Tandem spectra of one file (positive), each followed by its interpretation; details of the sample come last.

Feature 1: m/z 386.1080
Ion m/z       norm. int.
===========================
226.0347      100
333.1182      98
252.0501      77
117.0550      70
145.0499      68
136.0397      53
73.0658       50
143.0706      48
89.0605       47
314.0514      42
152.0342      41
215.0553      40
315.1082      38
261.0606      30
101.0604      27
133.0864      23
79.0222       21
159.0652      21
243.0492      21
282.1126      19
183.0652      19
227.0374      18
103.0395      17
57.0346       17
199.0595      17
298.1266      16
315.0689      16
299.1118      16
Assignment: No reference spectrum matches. Ranked ion formulas (unconfirmed): C14H21NNaO10+ 0.13. By mass alone: 117.0550 C5H9O3+, 103.0395 C4H7O3+, 101.0604 C5H9O2+, 89.0605 C4H9O2+, 73.0658 C4H9O+, 57.0346 C3H5O+. Possible markers: 89.0605 (polyethylene glycol unit). Elutes at 2.1 min.

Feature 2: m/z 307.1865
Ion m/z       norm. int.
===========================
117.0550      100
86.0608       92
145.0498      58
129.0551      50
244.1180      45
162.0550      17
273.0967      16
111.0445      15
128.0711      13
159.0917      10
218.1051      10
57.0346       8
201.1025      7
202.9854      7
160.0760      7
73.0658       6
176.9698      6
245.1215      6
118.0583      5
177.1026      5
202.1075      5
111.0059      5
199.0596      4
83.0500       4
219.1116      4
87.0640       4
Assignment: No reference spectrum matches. Formula: undetermined. By mass alone: 117.0550 C5H9O3+, 86.0608 C4H8NO+, 73.0658 C4H9O+, 57.0346 C3H5O+. Elutes at 2.1 min.

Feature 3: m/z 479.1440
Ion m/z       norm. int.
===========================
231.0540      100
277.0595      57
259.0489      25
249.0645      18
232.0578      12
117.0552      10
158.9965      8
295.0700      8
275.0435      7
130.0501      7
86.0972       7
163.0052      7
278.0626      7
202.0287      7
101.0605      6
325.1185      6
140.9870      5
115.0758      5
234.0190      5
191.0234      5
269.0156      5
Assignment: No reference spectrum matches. Formula: undetermined. By mass alone: 130.0501 C5H8NO3+, 117.0552 C5H9O3+, 101.0605 C5H9O2+, 86.0972 C5H12N+. Elutes at 2.1 min.

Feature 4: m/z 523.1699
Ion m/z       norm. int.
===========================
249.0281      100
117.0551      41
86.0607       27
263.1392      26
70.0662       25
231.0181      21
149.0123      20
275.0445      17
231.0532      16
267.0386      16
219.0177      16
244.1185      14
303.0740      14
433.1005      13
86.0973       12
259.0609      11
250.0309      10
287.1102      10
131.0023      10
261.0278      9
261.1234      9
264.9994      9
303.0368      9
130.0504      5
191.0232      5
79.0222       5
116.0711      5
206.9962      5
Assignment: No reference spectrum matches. Formula: undetermined. By mass alone: 130.0504 C5H8NO3+, 117.0551 C5H9O3+, 86.0973 C5H12N+, 86.0607 C4H8NO+, 70.0662 C4H8N+. Possible markers: 70.0662 (proline immonium). Elutes at 2.1 min.

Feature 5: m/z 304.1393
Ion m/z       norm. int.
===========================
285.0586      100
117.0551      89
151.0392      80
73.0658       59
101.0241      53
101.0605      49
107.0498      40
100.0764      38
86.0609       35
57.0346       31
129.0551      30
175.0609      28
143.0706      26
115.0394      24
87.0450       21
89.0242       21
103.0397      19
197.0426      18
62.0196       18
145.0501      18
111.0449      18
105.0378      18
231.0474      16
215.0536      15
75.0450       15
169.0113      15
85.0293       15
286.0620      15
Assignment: Tentative composition C13H22NO7+. (p = 0.86). Elutes at 2.1 min.
Peak assignments: 57.0346: C3H5O+; 73.0658: C4H9O+; 75.0450: C3H7O2+; 85.0293: C4H5O2+; 87.0450: C4H7O2+; 89.0242: C3H5O3+; 101.0241: C4H5O3+; 101.0605: C5H9O2+; 103.0397: C4H7O3+; 107.0498: C7H7O+; 111.0449: C6H7O2+; 115.0394: C5H7O3+; 117.0551: C5H9O3+; 129.0551: C6H9O3+; 145.0501: C6H9O4+; 151.0392: C8H7O3+; 175.0609: C7H11O5+

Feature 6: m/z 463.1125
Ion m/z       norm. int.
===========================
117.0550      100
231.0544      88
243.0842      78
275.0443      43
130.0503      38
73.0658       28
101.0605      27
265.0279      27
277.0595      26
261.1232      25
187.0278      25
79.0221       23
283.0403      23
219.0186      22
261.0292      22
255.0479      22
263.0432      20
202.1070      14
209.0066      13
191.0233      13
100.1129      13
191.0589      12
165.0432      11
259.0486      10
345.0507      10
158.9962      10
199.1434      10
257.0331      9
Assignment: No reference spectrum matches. Formula: undetermined. By mass alone: 130.0503 C5H8NO3+, 117.0550 C5H9O3+, 101.0605 C5H9O2+, 100.1129 C6H14N+, 73.0658 C4H9O+. Elutes at 2.1 min.

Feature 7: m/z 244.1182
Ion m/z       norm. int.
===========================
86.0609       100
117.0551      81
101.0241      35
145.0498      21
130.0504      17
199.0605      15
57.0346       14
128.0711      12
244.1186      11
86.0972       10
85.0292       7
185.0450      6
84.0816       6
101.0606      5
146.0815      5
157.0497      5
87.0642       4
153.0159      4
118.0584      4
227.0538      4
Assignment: Tentative composition C11H18NO5+. (p = 0.72). Elutes at 2.1 min.
Peak assignments: 57.0346: C3H5O+; 84.0816: C5H10N+; 85.0292: C4H5O2+; 86.0609: C4H8NO+; 86.0972: C5H12N+; 101.0241: C4H5O3+; 101.0606: C5H9O2+; 117.0551: C5H9O3+; 128.0711: C6H10NO2+; 130.0504: C5H8NO3+; 145.0498: C6H9O4+; 146.0815: C6H12NO3+; 157.0497: C7H9O4+; 185.0450: C8H9O5+; 199.0605: C9H11O5+; 244.1186: C11H18NO5+ (precursor)

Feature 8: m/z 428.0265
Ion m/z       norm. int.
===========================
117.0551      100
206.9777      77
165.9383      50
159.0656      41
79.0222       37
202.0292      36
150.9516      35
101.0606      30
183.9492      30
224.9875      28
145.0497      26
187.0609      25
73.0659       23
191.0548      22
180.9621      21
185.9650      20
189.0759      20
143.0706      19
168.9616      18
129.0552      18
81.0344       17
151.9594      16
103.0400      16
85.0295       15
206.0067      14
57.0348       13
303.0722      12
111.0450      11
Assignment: Reads as inorganic or metal-containing ion. This scan alone may not settle the call. (p = 0.78). Elutes at 2.2 min.

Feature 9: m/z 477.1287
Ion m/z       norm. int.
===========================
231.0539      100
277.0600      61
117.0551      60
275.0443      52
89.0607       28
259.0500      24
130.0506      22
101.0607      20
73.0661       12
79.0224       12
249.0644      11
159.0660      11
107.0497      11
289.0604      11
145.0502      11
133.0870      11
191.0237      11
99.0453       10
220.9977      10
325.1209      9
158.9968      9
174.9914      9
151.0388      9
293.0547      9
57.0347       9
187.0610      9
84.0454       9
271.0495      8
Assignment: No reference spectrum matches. Formula: undetermined. By mass alone: 133.0870 C6H13O3+, 130.0506 C5H8NO3+, 117.0551 C5H9O3+, 101.0607 C5H9O2+, 99.0453 C5H7O2+, 89.0607 C4H9O2+, 84.0454 C4H6NO+, 73.0661 C4H9O+, 57.0347 C3H5O+. Possible markers: 89.0607 (polyethylene glycol unit). Elutes at 2.2 min.

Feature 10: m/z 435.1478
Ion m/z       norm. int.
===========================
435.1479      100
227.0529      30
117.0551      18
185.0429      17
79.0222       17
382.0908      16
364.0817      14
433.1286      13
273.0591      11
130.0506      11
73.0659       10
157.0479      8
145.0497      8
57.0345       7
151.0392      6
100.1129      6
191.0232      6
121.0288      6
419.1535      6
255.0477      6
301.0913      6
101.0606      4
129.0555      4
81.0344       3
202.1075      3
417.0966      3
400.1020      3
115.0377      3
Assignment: Tentative composition C16H28NaO12+. This ion alone may not settle the call. (p = 0.67). Elutes at 2.2 min.
Peak assignments: 57.0345: C3H5O+; 73.0659: C4H9O+; 81.0344: C5H5O+; 101.0606: C5H9O2+; 115.0377: C3H8NaO3+; 117.0551: C5H9O3+; 121.0288: C7H5O2+; 129.0555: C6H9O3+; 145.0497: C6H9O4+; 151.0392: C8H7O3+; 157.0479: C5H10NaO4+; 185.0429: C6H10NaO5+; 227.0529: C8H12NaO6+; 255.0477: C9H12NaO7+; 273.0591: C9H14NaO8+; 435.1479: C16H28NaO12+ (precursor)

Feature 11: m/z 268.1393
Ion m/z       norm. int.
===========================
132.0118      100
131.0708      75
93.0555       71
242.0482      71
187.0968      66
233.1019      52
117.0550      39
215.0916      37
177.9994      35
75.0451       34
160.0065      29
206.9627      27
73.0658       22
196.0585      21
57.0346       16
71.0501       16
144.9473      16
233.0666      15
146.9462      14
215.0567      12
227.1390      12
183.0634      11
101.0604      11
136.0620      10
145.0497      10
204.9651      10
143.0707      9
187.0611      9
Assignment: Likely formula C10H18O7 ([M+NH4]+, ion C10H22NO7+). (p = 0.97). Elutes at 2.2 min.
Peak assignments: 57.0346: C3H5O+; 71.0501: C4H7O+; 73.0658: C4H9O+; 75.0451: C3H7O2+; 93.0555: C3H9O3+; 101.0604: C5H9O2+; 117.0550: C5H9O3+; 131.0708: C6H11O3+; 145.0497: C6H9O4+; 187.0611: C8H11O5+; 187.0968: C9H15O4+; 215.0916: C10H15O5+; 233.1019: C10H17O6+

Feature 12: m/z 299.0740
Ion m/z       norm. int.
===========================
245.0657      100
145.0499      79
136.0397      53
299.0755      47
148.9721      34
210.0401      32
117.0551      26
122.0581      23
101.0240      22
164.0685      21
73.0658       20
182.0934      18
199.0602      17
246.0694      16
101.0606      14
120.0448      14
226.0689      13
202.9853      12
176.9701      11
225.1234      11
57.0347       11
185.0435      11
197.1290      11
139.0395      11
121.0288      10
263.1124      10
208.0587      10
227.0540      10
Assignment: Tentative composition C11H16NaO8+. This ion alone may not settle the call. (p = 0.50). Elutes at 2.2 min.
Peak assignments: 57.0347: C3H5O+; 73.0658: C4H9O+; 101.0240: C4H5O3+; 101.0606: C5H9O2+; 117.0551: C5H9O3+; 121.0288: C7H5O2+; 139.0395: C7H7O3+; 145.0499: C6H9O4+; 148.9721: C3HO7+; 185.0435: C6H10NaO5+; 199.0602: C9H11O5+; 227.0540: C8H12NaO6+; 299.0755: C11H16NaO8+ (precursor)

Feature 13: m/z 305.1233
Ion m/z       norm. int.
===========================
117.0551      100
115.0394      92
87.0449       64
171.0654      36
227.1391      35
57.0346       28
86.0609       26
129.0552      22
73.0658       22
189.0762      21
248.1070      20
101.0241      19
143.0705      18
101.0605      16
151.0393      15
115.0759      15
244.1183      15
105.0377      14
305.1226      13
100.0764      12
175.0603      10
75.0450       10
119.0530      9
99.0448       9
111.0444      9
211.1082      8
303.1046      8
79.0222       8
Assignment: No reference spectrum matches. Formula: undetermined. By mass alone: 117.0551 C5H9O3+, 115.0394 C5H7O3+, 101.0605 C5H9O2+, 101.0241 C4H5O3+, 100.0764 C5H10NO+, 99.0448 C5H7O2+, 87.0449 C4H7O2+, 86.0609 C4H8NO+, 75.0450 C3H7O2+, 73.0658 C4H9O+, 57.0346 C3H5O+. Elutes at 2.2 min.

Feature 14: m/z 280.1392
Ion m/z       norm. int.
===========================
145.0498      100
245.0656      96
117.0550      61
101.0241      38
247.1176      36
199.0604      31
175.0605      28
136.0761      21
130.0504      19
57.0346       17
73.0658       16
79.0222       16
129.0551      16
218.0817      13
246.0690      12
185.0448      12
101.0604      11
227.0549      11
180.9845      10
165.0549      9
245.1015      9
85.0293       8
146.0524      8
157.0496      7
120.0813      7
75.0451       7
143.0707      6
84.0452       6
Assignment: Tentative composition C11H22NO7+. This scan alone may not settle the call. (p = 0.85). Elutes at 2.2 min.
Peak assignments: 57.0346: C3H5O+; 73.0658: C4H9O+; 75.0451: C3H7O2+; 85.0293: C4H5O2+; 101.0241: C4H5O3+; 101.0604: C5H9O2+; 117.0550: C5H9O3+; 129.0551: C6H9O3+; 145.0498: C6H9O4+; 165.0549: C9H9O3+; 175.0605: C7H11O5+; 185.0448: C8H9O5+; 199.0604: C9H11O5+; 245.1015: C11H17O6+

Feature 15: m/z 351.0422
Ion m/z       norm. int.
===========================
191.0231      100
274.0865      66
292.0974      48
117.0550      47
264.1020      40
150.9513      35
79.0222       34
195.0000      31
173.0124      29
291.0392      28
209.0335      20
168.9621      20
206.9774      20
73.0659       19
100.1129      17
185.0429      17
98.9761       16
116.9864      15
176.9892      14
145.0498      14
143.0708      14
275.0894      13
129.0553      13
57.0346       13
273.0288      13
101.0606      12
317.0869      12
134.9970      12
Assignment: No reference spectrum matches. Formula: undetermined. By mass alone: 117.0550 C5H9O3+, 101.0606 C5H9O2+, 100.1129 C6H14N+, 73.0659 C4H9O+, 57.0346 C3H5O+. Elutes at 2.2 min.

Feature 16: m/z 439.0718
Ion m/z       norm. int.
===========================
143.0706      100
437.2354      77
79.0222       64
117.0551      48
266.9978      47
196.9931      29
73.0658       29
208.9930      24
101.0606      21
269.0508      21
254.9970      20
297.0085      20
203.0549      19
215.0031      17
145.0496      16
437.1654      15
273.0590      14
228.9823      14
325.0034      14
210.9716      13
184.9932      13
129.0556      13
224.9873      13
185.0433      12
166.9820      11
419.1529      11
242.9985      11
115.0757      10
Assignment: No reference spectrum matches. Formula: undetermined. By mass alone: 129.0556 C6H9O3+, 117.0551 C5H9O3+, 101.0606 C5H9O2+, 73.0658 C4H9O+. Elutes at 2.3 min.

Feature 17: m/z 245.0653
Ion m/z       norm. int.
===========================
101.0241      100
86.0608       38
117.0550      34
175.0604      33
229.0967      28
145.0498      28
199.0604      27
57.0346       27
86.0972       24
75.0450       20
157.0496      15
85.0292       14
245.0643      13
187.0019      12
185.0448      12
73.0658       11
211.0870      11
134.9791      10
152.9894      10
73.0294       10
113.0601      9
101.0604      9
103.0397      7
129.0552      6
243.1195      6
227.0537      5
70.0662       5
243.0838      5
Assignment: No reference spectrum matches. Formula: undetermined. Neutral losses: CH2O2 to 199.0604, C2H4O2 to 185.0448. By mass alone: 117.0550 C5H9O3+, 103.0397 C4H7O3+, 101.0241 C4H5O3+, 86.0608 C4H8NO+, 85.0292 C4H5O2+, 75.0450 C3H7O2+, 73.0658 C4H9O+, 73.0294 C3H5O2+, 70.0662 C4H8N+, 57.0346 C3H5O+. Elutes at 2.3 min.

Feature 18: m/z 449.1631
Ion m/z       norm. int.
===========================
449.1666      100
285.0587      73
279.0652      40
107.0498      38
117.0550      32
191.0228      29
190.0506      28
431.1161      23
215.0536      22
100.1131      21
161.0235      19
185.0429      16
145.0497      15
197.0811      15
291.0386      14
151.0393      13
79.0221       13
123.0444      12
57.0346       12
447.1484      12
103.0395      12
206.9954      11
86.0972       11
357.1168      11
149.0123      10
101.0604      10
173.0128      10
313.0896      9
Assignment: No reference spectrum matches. Formula: undetermined. By mass alone: 117.0550 C5H9O3+, 103.0395 C4H7O3+, 100.1131 C6H14N+, 86.0972 C5H12N+, 57.0346 C3H5O+. Possible markers: 86.0972 (leucine or isoleucine immonium). Elutes at 2.3 min.

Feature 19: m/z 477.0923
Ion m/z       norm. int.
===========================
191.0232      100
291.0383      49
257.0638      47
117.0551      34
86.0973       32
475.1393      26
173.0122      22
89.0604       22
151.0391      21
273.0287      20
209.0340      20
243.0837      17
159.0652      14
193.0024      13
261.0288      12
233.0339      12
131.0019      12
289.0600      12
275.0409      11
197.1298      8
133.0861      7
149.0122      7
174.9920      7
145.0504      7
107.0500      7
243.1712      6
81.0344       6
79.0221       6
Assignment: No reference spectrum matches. Formula: undetermined. By mass alone: 117.0551 C5H9O3+, 107.0500 C7H7O+, 89.0604 C4H9O2+, 86.0973 C5H12N+, 81.0344 C5H5O+. Possible markers: 89.0604 (polyethylene glycol unit), 86.0973 (leucine or isoleucine immonium). Elutes at 2.3 min.

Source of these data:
Organism: Fusarium fujikuroi
Mass spectrometer: Q Exactive
Material: culture extract
Medium: high-nitrogen ICI medium (60 mM NH4NO3)
Treatment: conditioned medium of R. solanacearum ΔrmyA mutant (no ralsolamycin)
Dataset: Fusarium
MassIVE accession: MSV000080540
